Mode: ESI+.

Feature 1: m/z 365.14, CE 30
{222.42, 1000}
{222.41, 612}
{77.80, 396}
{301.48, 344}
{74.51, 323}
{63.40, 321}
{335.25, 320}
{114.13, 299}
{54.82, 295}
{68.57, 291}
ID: Tentative composition C20H22NaO5+. This ion alone may not settle the call. Retention time: 7.6 min.

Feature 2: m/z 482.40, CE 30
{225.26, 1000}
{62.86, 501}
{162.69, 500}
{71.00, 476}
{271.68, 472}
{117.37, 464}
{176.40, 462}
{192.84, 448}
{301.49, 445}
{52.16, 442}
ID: Composition C25H56NO7+; not identified further. This scan alone may not settle the call. Retention time: 7.7 min.

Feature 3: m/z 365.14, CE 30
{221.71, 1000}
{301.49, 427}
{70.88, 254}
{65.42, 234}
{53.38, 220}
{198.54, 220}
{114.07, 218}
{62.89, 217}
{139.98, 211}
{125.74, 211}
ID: Tentative composition C20H22NaO5+. This ion alone may not settle the call. Retention time: 7.5 min.

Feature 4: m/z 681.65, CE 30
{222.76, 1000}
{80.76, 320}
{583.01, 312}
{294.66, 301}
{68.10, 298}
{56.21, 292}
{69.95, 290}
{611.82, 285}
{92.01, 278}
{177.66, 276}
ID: Composition C42H85N2O4+; not identified further. This scan alone may not settle the call. Retention time: 7.7 min.

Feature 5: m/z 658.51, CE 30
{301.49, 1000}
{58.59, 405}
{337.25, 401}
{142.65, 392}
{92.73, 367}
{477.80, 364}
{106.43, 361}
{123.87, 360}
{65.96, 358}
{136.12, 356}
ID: Composition C33H72NO11+; not identified further. This scan alone may not settle the call. Retention time: 7.7 min.

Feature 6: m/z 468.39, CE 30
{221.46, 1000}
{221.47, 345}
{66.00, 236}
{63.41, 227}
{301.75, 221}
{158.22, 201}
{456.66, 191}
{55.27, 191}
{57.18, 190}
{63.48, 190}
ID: Tentative composition C24H54NO7+. This scan alone may not settle the call. Retention time: 7.8 min.

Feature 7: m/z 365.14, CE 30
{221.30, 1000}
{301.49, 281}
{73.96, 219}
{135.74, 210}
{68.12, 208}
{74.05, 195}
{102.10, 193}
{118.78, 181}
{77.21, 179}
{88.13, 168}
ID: Tentative composition C20H22NaO5+. This ion alone may not settle the call. Retention time: 7.7 min.

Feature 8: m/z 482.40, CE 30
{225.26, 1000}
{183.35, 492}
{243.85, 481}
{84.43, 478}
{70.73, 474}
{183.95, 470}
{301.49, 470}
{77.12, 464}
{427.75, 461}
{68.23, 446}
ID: Composition C25H56NO7+; not identified further. This scan alone may not settle the call. Retention time: 7.6 min.

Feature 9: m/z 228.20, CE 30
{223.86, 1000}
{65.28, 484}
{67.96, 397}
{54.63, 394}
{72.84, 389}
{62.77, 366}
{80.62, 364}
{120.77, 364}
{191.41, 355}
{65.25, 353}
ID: Composition C13H26NO2+; not identified further. This scan alone may not settle the call. Retention time: 7.6 min.

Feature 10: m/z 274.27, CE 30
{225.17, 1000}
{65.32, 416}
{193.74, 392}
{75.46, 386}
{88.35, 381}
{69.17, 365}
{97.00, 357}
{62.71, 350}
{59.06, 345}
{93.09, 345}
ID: Composition C16H36NO2+; not identified further. This scan alone may not settle the call. Retention time: 7.6 min.

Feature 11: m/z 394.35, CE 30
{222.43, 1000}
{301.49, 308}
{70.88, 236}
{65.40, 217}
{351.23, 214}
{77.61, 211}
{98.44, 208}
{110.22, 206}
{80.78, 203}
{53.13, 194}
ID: Composition C21H48NO5+; not identified further. This scan alone may not settle the call. Retention time: 7.7 min.

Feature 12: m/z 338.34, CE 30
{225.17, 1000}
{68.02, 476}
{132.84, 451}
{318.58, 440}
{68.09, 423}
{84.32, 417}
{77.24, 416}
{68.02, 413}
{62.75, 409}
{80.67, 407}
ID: Composition C22H44NO+; not identified further. This scan alone may not settle the call. Retention time: 7.7 min.

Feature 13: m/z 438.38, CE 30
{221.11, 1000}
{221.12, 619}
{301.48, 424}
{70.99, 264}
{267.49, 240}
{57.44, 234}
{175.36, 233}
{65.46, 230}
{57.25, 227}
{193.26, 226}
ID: Composition C23H52NO6+; not identified further. This scan alone may not settle the call. Retention time: 7.6 min.

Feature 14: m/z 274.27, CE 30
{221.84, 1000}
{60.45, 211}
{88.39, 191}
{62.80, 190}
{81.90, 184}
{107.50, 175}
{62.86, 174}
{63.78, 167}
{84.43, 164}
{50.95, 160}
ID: Composition C16H36NO2+; not identified further. This scan alone may not settle the call. Retention time: 7.5 min.

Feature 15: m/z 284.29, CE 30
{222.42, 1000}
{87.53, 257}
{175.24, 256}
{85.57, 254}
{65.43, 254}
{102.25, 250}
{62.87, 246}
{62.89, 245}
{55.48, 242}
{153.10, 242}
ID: Tentative composition C18H38NO+. This ion alone may not settle the call. Retention time: 7.6 min.

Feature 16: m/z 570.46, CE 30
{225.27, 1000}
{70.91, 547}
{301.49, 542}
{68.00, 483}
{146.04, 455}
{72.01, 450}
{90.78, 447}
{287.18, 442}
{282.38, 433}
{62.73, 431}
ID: Composition C29H64NO9+; not identified further. This scan alone may not settle the call. Retention time: 7.8 min.

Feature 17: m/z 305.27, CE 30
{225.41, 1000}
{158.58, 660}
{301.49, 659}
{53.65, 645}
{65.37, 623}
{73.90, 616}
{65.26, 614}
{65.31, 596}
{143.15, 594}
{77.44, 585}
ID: Tentative composition C17H37O4+. The call may need more than this one scan. Retention time: 7.6 min.

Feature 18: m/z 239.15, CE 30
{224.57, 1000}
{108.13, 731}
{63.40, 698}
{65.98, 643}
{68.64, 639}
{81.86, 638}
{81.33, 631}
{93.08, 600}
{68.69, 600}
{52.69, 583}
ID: Composition C10H23O6+; not identified further. This scan alone may not settle the call. The spectrum may be mixed. Retention time: 7.7 min.

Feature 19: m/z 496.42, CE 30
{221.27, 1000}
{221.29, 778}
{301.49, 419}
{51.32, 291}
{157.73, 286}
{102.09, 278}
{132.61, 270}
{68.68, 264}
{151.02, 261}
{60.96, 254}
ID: Tentative composition C26H58NO7+. This scan alone may not settle the call. Retention time: 7.6 min.

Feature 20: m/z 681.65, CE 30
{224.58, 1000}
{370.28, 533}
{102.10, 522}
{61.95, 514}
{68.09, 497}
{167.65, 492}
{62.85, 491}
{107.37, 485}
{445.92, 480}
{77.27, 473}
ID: Composition C42H85N2O4+; not identified further. This scan alone may not settle the call. Retention time: 7.6 min.

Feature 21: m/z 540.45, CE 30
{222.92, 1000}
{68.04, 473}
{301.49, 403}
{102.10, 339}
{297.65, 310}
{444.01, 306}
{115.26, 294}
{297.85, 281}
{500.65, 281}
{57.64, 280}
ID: Composition C28H62NO8+; not identified further. This scan alone may not settle the call. Retention time: 7.6 min.

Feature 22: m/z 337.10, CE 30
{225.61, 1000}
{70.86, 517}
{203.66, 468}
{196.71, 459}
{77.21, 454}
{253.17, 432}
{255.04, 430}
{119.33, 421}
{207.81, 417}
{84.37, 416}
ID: Tentative composition C18H18NaO5+. This ion alone may not settle the call. Retention time: 7.5 min.

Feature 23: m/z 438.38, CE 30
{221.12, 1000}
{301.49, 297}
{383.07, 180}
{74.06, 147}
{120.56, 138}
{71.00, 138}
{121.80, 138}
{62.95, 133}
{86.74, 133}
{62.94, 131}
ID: Composition C23H52NO6+; not identified further. This scan alone may not settle the call. Retention time: 7.7 min.

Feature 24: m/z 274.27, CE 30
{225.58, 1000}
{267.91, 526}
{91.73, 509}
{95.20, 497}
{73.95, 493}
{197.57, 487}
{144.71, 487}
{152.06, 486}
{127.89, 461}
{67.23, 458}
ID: Composition C16H36NO2+; not identified further. This scan alone may not settle the call. Retention time: 7.7 min.

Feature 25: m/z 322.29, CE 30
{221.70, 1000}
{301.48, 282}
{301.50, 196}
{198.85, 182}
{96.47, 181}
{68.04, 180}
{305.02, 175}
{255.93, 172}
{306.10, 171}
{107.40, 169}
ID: Reads as siloxane background ion. This scan alone may not settle the call. Estimated probability 0.93. Retention time: 7.7 min.

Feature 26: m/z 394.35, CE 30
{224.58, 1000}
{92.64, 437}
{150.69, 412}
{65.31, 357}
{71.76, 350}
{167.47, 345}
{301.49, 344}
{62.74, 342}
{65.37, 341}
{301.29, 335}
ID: Composition C21H48NO5+; not identified further. This scan alone may not settle the call. Retention time: 7.6 min.

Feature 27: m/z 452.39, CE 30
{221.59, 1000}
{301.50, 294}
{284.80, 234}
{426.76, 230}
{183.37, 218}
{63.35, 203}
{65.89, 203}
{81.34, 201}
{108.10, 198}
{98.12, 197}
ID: Composition C24H54NO6+; not identified further. This scan alone may not settle the call. The spectrum may be mixed. Retention time: 7.6 min.

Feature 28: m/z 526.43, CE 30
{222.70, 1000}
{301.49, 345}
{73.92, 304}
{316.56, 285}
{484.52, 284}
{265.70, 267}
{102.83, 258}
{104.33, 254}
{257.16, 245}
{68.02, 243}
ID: Composition C27H60NO8+; not identified further. This scan alone may not settle the call. Retention time: 7.6 min.

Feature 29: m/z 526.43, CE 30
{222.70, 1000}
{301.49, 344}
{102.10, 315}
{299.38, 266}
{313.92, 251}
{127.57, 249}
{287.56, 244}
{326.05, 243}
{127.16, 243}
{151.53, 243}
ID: Composition C27H60NO8+; not identified further. This scan alone may not settle the call. Retention time: 7.7 min.

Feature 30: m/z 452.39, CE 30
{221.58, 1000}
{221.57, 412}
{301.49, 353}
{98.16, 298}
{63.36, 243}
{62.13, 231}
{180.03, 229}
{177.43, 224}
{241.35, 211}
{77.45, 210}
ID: Composition C24H54NO6+; not identified further. This scan alone may not settle the call. The spectrum may be mixed. Retention time: 7.7 min.

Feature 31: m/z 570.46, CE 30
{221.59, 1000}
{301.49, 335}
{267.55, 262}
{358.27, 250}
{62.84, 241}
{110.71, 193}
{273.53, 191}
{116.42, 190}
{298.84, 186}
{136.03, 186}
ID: Composition C29H64NO9+; not identified further. This scan alone may not settle the call. Retention time: 7.6 min.

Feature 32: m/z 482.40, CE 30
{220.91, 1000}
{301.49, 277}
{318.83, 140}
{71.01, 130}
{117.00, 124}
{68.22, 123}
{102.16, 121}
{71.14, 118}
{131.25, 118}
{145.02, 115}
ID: Composition C25H56NO7+; not identified further. This scan alone may not settle the call. Retention time: 7.8 min.

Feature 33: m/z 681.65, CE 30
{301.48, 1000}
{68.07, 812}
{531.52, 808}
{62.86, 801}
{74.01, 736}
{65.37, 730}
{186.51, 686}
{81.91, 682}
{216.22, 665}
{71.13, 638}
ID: Composition C42H85N2O4+; not identified further. This scan alone may not settle the call. Retention time: 7.5 min.

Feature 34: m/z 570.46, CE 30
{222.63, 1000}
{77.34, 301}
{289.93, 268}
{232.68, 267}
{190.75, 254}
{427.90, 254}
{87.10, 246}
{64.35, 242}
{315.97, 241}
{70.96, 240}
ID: Composition C29H64NO9+; not identified further. This scan alone may not settle the call. Retention time: 7.7 min.

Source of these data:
Acquired on: Thermo Q Exactive HF-X Orbitrap
Preparation in this study: Plasma fractionated by FPLC (Superose 6); lipids extracted with MTBE/methanol/water with SPLASH internal standard; reversed-phase C30 LC-MS, Q Exactive HF-X, polarity switching, 200-1400 m/z.
Run type: pooled QC
Method: reversed phase C30, polarity switching
Sample: chromatography: Reversed phase; Thermo Accucore C30 (150 x 2.1 mm, 2.6 µm); sec fraction: QC Pool; sample source: Plasma VLDL Fraction
Dataset: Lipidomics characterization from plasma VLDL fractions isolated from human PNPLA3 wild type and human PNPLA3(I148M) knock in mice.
